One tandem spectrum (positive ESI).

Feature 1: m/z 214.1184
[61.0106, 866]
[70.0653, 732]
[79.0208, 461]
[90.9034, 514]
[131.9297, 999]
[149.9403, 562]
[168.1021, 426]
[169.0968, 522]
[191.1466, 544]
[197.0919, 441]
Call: Best ion formula, uncertain: C9H16N3O3+. The call may need more than this one scan. Some main peaks are unassigned, so the spectrum may be mixed. It comes off at 7.0 min.

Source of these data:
Sample origin: Mus musculus
Mass spectrometer: Q Exactive
Sample metadata: method: C8 reverse phase, positive mode, Q Exactive ddMS2; distance from anus: 35 cm; time: 12 days post infection; health: healthy; material: small intestine tissue; setting: jejunum; treatment: uninfected control
Dataset: Mice GIMap Small-Intestine Positive
Accession: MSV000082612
